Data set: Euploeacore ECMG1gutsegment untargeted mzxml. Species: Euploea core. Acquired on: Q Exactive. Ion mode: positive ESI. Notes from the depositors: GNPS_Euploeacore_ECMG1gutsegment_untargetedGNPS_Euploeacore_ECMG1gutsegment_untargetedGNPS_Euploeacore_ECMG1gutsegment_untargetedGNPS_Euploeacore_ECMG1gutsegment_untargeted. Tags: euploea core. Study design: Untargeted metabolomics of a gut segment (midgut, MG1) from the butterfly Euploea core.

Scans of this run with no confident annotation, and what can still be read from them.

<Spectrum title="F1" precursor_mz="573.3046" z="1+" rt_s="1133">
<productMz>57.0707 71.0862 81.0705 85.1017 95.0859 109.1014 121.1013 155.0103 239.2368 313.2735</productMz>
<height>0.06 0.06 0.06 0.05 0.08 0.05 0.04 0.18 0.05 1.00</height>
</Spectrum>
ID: Probably LPI 16:0, C25H49O12P, as [M+H]+. (p = 0.76).
Fragment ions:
  57.0707: C4H9+
  71.0862: C5H11+
  81.0705: C6H9+
  85.1017: C6H13+
  95.0859: C7H11+
  109.1014: C8H13+
  121.1013: C9H13+
  155.0103: C3H8O5P+
  239.2368: C16H31O+
  313.2735: C19H37O3+

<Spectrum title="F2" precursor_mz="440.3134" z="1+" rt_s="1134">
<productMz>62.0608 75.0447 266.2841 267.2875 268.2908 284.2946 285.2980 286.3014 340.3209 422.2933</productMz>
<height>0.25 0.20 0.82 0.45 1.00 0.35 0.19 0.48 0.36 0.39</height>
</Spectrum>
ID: By mass alone: 75.0447 C3H7O2+, 62.0608 C2H8NO+. No confident formula. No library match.

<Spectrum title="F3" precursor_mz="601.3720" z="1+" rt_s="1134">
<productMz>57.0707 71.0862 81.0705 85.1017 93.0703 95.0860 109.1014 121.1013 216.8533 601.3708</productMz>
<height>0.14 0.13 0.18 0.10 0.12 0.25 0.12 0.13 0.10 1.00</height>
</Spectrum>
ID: By mass alone: 121.1013 C9H13+, 109.1014 C8H13+, 95.0860 C7H11+, 93.0703 C7H9+, 85.1017 C6H13+, 81.0705 C6H9+, 71.0862 C5H11+, 57.0707 C4H9+. Candidate ion formulas, none certain: C28H58O11P+ (score 0.18, explains 95%); C35H53O8+ (score 0.09, explains 95%). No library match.

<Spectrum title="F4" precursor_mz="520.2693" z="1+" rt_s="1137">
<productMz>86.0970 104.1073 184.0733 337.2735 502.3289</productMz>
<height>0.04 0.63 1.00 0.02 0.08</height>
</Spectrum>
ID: By mass alone: 104.1073 C5H14NO+. Candidate ion formulas, none certain: C31H38NO6+ (score 0.73, explains 84%). The first would be C31H37NO6 as [M+H]+. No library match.

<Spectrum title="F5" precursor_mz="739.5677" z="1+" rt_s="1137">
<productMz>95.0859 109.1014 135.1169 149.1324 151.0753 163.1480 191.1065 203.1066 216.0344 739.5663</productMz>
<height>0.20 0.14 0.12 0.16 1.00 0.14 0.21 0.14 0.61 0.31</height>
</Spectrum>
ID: By mass alone: 163.1480 C12H19+, 149.1324 C11H17+, 135.1169 C10H15+, 109.1014 C8H13+, 95.0859 C7H11+. Candidate ion formulas, none certain: C43H80O7P+ (score 0.10, explains 96%). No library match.

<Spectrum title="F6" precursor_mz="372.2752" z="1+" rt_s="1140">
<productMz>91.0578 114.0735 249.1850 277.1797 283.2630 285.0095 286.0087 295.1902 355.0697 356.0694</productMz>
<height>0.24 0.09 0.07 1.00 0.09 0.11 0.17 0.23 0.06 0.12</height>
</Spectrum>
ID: Best ion formula, uncertain: C20H38NO5+. The call may need more than this one scan. (p = 0.52).
Fragment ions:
  277.1797: C17H25O3+
  283.2630: C18H35O2+
  295.1902: C17H27O4+

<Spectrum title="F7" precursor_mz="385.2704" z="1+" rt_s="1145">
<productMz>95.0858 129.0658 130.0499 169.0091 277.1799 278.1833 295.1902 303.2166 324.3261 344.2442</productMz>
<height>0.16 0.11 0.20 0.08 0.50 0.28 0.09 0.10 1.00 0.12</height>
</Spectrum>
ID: By mass alone: 130.0499 C5H8NO3+, 129.0658 C5H9N2O2+, 95.0858 C7H11+. No confident formula. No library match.

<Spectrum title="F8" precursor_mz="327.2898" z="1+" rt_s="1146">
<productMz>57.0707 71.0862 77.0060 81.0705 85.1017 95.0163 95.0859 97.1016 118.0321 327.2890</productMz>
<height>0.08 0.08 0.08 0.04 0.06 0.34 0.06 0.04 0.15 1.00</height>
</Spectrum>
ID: Best ion formula, uncertain: C20H39O3+. Possibly formed in the source.

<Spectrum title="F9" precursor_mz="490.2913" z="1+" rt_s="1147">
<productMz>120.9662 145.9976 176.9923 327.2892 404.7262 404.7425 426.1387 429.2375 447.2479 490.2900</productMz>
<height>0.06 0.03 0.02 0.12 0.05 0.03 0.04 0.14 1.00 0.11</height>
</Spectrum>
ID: A weak lead: LPE 17:0, C22H46NO7P, [M+Na]+. (p = 0.94).
Fragment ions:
  327.2892: C20H39O3+
  429.2375: C20H39NaO6P+
  447.2479: C20H41NaO7P+
  490.2900: C22H46NNaO7P+ precursor

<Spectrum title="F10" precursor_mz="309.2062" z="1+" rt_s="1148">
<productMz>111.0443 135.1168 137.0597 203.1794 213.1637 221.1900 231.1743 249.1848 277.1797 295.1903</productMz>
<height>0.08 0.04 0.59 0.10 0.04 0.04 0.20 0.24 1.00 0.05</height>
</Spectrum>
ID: Likely formula C18H28O4 ([M+H]+, ion C18H29O4+). (p = 0.79).
Fragment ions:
  111.0443: C6H7O2+
  135.1168: C10H15+
  137.0597: C8H9O2+
  203.1794: C15H23+
  231.1743: C16H23O+
  249.1848: C16H25O2+
  277.1797: C17H25O3+
  295.1903: C17H27O4+

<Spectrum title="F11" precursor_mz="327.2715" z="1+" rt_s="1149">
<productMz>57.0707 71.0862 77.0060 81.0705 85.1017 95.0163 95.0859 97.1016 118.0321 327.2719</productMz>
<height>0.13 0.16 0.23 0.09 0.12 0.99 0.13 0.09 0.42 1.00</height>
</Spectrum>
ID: By mass alone: 97.1016 C7H13+, 95.0859 C7H11+, 85.1017 C6H13+, 81.0705 C6H9+, 71.0862 C5H11+, 57.0707 C4H9+. No confident formula. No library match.

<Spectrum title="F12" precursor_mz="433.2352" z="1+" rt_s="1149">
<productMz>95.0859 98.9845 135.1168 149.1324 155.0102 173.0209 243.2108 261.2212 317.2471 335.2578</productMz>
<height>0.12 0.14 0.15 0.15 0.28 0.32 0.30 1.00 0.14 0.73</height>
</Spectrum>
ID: Likely formula C21H37O7P ([M+H]+, ion C21H38O7P+). Likely class: Glycerophospholipids. A better scan would help confirm this. (p = 0.77).
Fragment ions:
  95.0859: C7H11+
  98.9845: H4O4P+
  135.1168: C10H15+
  149.1324: C11H17+
  155.0102: C3H8O5P+
  173.0209: C3H10O6P+
  243.2108: C18H27+
  261.2212: C18H29O+
  335.2578: C21H35O3+

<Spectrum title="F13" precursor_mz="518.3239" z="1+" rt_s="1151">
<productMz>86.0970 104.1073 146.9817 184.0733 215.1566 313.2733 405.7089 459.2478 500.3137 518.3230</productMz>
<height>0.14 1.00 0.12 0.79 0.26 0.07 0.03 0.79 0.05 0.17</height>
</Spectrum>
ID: A weak lead: LPC 16:0, C24H50NO7P, [M+Na]+. (p = 0.69).
Fragment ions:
  86.0970: C5H12N+
  104.1073: C5H14NO+
  146.9817: C2H5NaO4P+
  313.2733: C19H37O3+
  459.2478: C21H41NaO7P+
  500.3137: C24H48NNaO6P+
  518.3230: C24H50NNaO7P+ precursor

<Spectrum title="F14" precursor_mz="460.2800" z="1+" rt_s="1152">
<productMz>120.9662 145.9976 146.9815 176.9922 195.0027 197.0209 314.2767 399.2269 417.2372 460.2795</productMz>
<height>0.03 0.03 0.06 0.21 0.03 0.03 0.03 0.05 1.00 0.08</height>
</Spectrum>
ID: A weak lead: LPE O-16:1, C21H44NO6P, [M+Na]+. (p = 0.52).
Fragment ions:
  146.9815: C2H5NaO4P+
  176.9922: C3H7NaO5P+
  399.2269: C19H37NaO5P+
  417.2372: C19H39NaO6P+
  460.2795: C21H44NNaO6P+ precursor

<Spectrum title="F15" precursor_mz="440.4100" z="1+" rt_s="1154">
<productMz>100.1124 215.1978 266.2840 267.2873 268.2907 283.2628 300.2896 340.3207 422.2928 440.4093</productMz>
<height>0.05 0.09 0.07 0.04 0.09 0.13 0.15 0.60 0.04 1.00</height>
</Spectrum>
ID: Best ion formula, uncertain: C27H54NO3+. (p = 0.72).
Structure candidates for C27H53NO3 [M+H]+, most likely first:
  CCCCCCCCCCCCCCCC(=O)OCCN1C(C)(C)CC(O)CC1(C)C (in silico) (0.15)
  not listed (0.85)
Fragment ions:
  100.1124: C6H14N+
  266.2840: C18H36N+
  283.2628: C18H35O2+
  300.2896: C18H38NO2+
  340.3207: C21H42NO2+
  440.4093: C27H54NO3+ precursor
